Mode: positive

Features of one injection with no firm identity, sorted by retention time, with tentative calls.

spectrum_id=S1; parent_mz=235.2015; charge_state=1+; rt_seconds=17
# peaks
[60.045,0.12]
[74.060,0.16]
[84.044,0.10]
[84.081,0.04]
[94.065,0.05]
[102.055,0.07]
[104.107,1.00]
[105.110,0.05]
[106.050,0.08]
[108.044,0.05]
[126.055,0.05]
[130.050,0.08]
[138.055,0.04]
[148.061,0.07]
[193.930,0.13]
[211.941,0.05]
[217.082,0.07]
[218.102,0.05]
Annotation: Low-mass fragments fit 106.050 C3H8NO3+, 104.107 C5H14NO+, 74.060 C3H8NO+, 60.045 C2H6NO+. Tentative formulas, best first: C11H27N2O3+ (score 0.15, explains 65%). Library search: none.

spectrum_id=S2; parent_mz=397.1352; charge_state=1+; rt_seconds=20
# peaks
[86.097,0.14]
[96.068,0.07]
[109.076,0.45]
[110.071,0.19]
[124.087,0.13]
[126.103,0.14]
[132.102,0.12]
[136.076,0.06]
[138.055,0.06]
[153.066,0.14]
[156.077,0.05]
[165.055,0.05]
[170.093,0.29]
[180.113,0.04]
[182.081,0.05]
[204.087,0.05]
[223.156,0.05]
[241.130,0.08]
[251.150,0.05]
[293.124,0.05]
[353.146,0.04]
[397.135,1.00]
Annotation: Tentative formulas, best first: C16H21N4O8+ (score 0.78, explains 100%). Top candidate: [M+H]+ of C16H20N4O8. If C16H21N4O8+: main product ions: 353.146 C15H21N4O6+, 251.150 C12H19N4O2+, 241.130 C10H17N4O3+, 204.087 C8H14NO5+, 182.081 C9H12NO3+, 180.113 C9H14N3O+, 170.093 C7H12N3O2+, 165.055 C9H9O3+, 156.077 C6H10N3O2+, 153.066 C7H9N2O2+, 138.055 C7H8NO2+, 136.076 C8H10NO+, 132.102 C6H14NO2+, 126.103 C6H12N3+, 124.087 C6H10N3+, 110.071 C5H8N3+, 109.076 C6H9N2+, 86.097 C5H12N+. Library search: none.

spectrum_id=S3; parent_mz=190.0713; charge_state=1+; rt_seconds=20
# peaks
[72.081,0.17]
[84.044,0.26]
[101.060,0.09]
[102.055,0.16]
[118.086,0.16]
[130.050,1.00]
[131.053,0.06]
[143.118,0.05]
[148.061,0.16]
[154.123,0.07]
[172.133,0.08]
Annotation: Likely N-acetyl-dl-glutamic acid, CC(=O)NC(CCC(=O)O)C(=O)O (C7H11NO5, [M+H]+).
Possible structures for C7H11NO5 [M+H]+ (probability): N-acetyl-dl-glutamic acid, CC(=O)NC(CCC(=O)O)C(=O)O, p=88%; something else, p=12%
Annotated peaks: 148.061 C5H10NO4+ loss of C2H2O; 130.050 C5H8NO3+ (*CC(NC(C)=O)C(=O)O); 118.086 C5H12NO2+ loss of C2O3; 102.055 C4H8NO2+ loss of C3H4O3; 101.060 C5H9O2+ loss of C2H3NO3; 84.044 C4H6NO+; 72.081 C4H10N+

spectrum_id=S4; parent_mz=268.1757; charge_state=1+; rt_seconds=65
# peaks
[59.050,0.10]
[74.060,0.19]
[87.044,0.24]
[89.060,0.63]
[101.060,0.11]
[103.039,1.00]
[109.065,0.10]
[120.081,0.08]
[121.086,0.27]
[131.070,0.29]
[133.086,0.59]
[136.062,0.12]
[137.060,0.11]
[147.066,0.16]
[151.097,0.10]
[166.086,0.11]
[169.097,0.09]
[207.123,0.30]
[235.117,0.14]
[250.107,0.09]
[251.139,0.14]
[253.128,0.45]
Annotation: Likely formula C11H22O6 ([M+NH4]+, ion C11H26NO6+).
Annotated peaks: 207.123 C9H19O5+ loss of C2H7NO; 166.086 C9H12NO2+; 151.097 C6H15O4+; 147.066 C6H11O4+; 137.060 C8H9O2+; 133.086 C6H13O3+; 131.070 C6H11O3+; 121.086 C5H13O3+; 109.065 C7H9O+; 103.039 C4H7O3+; 101.060 C5H9O2+; 89.060 C4H9O2+; 87.044 C4H7O2+; 59.050 C3H7O+

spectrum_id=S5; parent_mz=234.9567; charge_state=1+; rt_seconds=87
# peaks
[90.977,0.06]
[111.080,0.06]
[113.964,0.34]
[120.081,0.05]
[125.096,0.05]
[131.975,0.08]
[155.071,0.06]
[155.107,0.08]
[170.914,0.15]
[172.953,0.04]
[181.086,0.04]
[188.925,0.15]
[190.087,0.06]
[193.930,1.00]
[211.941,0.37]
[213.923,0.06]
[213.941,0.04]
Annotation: Reads as inorganic or metal-containing ion.

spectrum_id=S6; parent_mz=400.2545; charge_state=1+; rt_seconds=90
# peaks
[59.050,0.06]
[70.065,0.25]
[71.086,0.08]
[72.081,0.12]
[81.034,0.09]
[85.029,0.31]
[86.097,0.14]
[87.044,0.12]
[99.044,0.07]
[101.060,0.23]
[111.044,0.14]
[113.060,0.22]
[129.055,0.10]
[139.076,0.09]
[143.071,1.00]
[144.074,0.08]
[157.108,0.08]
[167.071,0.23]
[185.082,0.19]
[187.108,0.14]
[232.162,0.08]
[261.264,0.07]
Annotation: Ion formula probably C17H38NO9+.
Annotated peaks: 185.082 C9H13O4+; 167.071 C9H11O3+; 143.071 C7H11O3+; 139.076 C8H11O2+; 129.055 C6H9O3+; 113.060 C6H9O2+; 111.044 C6H7O2+; 101.060 C5H9O2+; 99.044 C5H7O2+; 87.044 C4H7O2+; 85.029 C4H5O2+; 81.034 C5H5O+; 71.086 C5H11+; 59.050 C3H7O+

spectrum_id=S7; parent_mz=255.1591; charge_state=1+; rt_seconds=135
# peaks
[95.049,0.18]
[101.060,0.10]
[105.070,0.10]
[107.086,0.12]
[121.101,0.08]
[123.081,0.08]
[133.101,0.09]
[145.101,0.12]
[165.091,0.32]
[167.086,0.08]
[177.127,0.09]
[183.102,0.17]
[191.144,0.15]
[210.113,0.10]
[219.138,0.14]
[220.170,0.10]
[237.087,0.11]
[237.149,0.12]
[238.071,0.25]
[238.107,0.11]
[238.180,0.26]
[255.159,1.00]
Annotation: Mass differences fit H2O to 237.149, 2 H2O to 219.138, CH2O2 + H2O to 191.144. Low-mass fragments fit 133.101 C10H13+, 123.081 C8H11O+, 121.101 C9H13+, 107.086 C8H11+, 105.070 C8H9+, 101.060 C5H9O2+, 95.049 C6H7O+. No confident formula. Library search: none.

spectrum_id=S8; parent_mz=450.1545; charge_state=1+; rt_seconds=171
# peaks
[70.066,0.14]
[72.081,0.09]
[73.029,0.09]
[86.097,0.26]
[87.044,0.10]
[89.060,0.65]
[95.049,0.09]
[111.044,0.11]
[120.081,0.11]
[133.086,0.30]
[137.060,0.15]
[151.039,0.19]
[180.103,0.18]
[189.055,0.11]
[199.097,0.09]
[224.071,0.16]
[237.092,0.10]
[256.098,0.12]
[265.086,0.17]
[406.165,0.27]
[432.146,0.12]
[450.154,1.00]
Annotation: Likely formula C25H23NO7 ([M+H]+, ion C25H24NO7+). This scan alone may not settle the call.
Annotated peaks: 450.154 precursor; 432.146 C25H22NO6+ loss of H2O; 406.165 C24H24NO5+ loss of CO2; 265.086 C17H13O3+; 256.098 C15H14NO3+; 237.092 C16H13O2+; 224.071 C14H10NO2+; 199.097 C10H15O4+; 189.055 C11H9O3+; 180.103 C10H14NO2+; 151.039 C8H7O3+; 137.060 C8H9O2+; 120.081 C8H10N+; 111.044 C6H7O2+; 95.049 C6H7O+; 87.044 C4H7O2+; 86.097 C5H12N+; 73.029 C3H5O2+; 72.081 C4H10N+; 70.066 C4H8N+

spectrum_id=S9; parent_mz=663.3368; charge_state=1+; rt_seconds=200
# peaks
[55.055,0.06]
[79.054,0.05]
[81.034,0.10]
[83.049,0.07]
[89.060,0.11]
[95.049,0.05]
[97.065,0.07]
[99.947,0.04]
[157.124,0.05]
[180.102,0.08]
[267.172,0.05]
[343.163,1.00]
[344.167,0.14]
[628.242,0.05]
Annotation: Ion formula probably C34H48N4NaO8+. This ion alone may not settle the call.
Annotated peaks: 180.102 C10H14NO2+; 97.065 C6H9O+; 95.049 C6H7O+; 83.049 C5H7O+; 81.034 C5H5O+; 79.054 C6H7+; 55.055 C4H7+

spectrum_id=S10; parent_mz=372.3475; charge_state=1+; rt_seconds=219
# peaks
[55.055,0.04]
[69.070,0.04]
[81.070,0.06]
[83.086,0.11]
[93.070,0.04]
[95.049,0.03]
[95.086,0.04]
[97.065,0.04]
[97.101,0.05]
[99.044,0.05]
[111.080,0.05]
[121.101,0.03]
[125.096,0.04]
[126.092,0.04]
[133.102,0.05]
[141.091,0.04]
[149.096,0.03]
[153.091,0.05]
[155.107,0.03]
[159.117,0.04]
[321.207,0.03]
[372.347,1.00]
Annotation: Ion formula probably C22H46NO3+.
Annotated peaks: 372.347 precursor; 159.117 C12H15+; 155.107 C9H15O2+; 153.091 C9H13O2+; 149.096 C10H13O+; 141.091 C8H13O2+; 133.102 C10H13+; 126.092 C7H12NO+; 125.096 C8H13O+; 121.101 C9H13+; 111.080 C7H11O+; 99.044 C5H7O2+; 97.101 C7H13+; 97.065 C6H9O+; 95.086 C7H11+; 95.049 C6H7O+; 93.070 C7H9+; 83.086 C6H11+; 81.070 C6H9+; 69.070 C5H9+; 55.055 C4H7+

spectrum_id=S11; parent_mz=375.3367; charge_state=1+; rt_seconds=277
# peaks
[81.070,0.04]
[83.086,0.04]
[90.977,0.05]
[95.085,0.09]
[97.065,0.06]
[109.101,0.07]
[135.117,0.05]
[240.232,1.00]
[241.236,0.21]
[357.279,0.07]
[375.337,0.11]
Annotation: [M]+ of C24H43N2O; a weak lead is benzyl-[3-(dodecanoylamino)propyl]-dimethylazanium, CCCCCCCCCCCC(=O)NCCC[N+](C)(C)Cc1ccccc1 or something close to it.
Possible structures for C24H43N2O [M]+ (probability): benzyl-[3-(dodecanoylamino)propyl]-dimethylazanium, CCCCCCCCCCCC(=O)NCCC[N+](C)(C)Cc1ccccc1, p=69%; something else, p=31%
Annotated peaks: 375.337 precursor; 240.232 C15H30NO+; 135.117 C10H15+; 109.101 C8H13+; 97.065 C6H9O+; 95.085 C7H11+; 83.086 C6H11+; 81.070 C6H9+

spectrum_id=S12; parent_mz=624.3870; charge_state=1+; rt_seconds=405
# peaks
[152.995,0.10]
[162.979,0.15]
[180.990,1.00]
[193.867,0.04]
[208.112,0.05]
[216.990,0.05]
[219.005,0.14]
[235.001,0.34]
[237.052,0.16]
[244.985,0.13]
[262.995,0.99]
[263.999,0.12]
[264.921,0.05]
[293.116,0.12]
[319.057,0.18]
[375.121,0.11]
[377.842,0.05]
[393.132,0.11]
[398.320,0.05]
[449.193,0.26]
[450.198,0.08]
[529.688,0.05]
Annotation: Ion formula probably C30H59NO10P+.
Annotated peaks: 319.057 C12H16O8P+; 293.116 C12H22O6P+; 262.995 C8H8O8P+; 244.985 C8H6O7P+; 237.052 C8H14O6P+; 235.001 C7H8O7P+; 219.005 C7H8O6P+; 216.990 C7H6O6P+; 208.112 C15H14N+; 180.990 C4H6O6P+; 162.979 C4H4O5P+; 152.995 C3H6O5P+

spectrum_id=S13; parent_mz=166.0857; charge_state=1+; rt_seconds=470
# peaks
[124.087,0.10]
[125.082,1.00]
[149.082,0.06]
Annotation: Low-mass fragments fit 149.082 C7H9N4+, 125.082 C5H9N4+, 124.087 C6H10N3+. No confident formula. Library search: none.
